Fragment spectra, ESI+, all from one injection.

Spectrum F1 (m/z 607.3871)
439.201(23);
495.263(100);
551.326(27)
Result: C38H56O4P+; most likely C38H55O4P as [M+H]+. No structure assigned. Class: Organic phosphoric acids and derivatives. Retention time: 3332 s.
Structure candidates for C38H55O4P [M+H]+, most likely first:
  CC(C)(C)c1ccc(OP(=O)(Oc2ccc(C(C)(C)C)cc2C(C)(C)C)Oc2ccc(C(C)(C)C)cc2C(C)(C)C)cc1 (in silico) (0.16)
  (2-tert-butylphenyl) bis(2,4-ditert-butylphenyl) phosphate, CC(C)(C)c1ccc(OP(=O)(Oc2ccccc2C(C)(C)C)Oc2ccc(C(C)(C)C)cc2C(C)(C)C)c(C(C)(C)C)c1 (0.04)
  not listed (0.80)
Assigned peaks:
  439.201 = C26H32O4P+
  495.263 = C30H40O4P+
  551.326 = C34H48O4P+ loss of C4H8

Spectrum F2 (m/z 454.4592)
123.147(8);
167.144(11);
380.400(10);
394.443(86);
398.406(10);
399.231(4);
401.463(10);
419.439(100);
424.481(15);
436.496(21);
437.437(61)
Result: Best ion formula, uncertain: C29H60NO2+. Retention time: 3287 s.

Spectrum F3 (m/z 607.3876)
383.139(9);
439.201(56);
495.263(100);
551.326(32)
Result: C38H56O4P+; most likely C38H55O4P as [M+H]+. No structure assigned. Retention time: 3269 s.
Structure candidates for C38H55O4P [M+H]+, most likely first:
  CC(C)(C)c1ccc(OP(=O)(Oc2ccc(C(C)(C)C)cc2C(C)(C)C)Oc2ccc(C(C)(C)C)cc2C(C)(C)C)cc1 (in silico) (0.16)
  (2-tert-butylphenyl) bis(2,4-ditert-butylphenyl) phosphate, CC(C)(C)c1ccc(OP(=O)(Oc2ccccc2C(C)(C)C)Oc2ccc(C(C)(C)C)cc2C(C)(C)C)c(C(C)(C)C)c1 (0.04)
  not listed (0.80)
Assigned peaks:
  383.139 = C22H24O4P+
  439.201 = C26H32O4P+
  495.263 = C30H40O4P+
  551.326 = C34H48O4P+ loss of C4H8

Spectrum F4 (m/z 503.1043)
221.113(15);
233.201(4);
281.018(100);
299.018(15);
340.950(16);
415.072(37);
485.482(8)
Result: Likely siloxane background ion. This scan alone may not settle the call. Retention time: 3336 s.

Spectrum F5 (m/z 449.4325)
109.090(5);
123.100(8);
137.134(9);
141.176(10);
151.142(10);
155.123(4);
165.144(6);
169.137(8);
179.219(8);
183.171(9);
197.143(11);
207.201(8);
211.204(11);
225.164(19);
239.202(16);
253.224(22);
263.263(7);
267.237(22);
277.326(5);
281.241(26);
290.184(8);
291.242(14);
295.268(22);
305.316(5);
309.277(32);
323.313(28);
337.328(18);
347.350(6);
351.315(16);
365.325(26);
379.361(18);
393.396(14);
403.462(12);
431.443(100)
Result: Best ion formula, uncertain: C30H57O2+. This scan alone may not settle the call. Some main peaks are unassigned, so the spectrum may be mixed. Retention time: 3280 s.

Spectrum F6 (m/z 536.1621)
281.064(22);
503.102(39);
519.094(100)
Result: Likely siloxane background ion. This scan alone may not settle the call. Retention time: 3332 s.

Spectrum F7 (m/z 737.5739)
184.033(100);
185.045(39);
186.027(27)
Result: Best ion formula, uncertain: C39H82N2O8P+. This scan alone may not settle the call. Retention time: 3328 s.

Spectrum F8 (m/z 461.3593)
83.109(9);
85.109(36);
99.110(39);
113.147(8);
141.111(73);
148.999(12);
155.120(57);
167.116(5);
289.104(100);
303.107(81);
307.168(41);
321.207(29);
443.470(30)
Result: Composition C29H49O4+; not identified further. This scan alone may not settle the call. Some main peaks are unassigned, so the spectrum may be mixed. Retention time: 3277 s.

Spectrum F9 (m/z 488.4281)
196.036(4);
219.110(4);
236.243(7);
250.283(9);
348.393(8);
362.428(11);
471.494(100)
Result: Best ion formula, uncertain: C28H58NO5+. Another ion of the same compound would help confirm this. Some main peaks are unassigned, so the spectrum may be mixed. Retention time: 3267 s.

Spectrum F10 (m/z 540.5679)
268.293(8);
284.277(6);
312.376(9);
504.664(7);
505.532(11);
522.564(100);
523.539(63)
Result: Likely inorganic or metal-containing ion. Retention time: 3291 s.

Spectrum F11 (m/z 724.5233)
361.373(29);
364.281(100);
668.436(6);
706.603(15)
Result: Composition C41H75NO7P+; not identified further. This scan alone may not settle the call. Retention time: 3329 s.

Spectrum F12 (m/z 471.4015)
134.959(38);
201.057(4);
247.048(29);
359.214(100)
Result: Best ion formula, uncertain: C28H55O5+. Another ion of the same compound would help confirm this. Some main peaks are unassigned, so the spectrum may be mixed. Retention time: 3267 s.

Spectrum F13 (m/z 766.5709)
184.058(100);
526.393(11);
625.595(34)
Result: Best ion formula, uncertain: C44H81NO7P+. Retention time: 3309 s.

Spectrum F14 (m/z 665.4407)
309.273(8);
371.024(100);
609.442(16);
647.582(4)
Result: Best ion formula, uncertain: C39H58FN4O4+. This scan alone may not settle the call. Some main peaks are unassigned, so the spectrum may be mixed. Retention time: 3273 s.

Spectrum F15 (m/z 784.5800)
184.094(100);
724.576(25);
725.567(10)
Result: Best ion formula, uncertain: C44H83NO8P+. This scan alone may not settle the call. Retention time: 3331 s.

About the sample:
Source: Homo sapiens
Mass spectrometer: LTQ Orbitrap Velos
Run details: material: primary human microvascular endothelial cells; extract: MPLEx chloroform phase (lipids); time: 48 h; method: lipidomics, positive mode, HSS T3 column, LTQ Orbitrap Velos; treatment: icMERS-CoV infection
Title: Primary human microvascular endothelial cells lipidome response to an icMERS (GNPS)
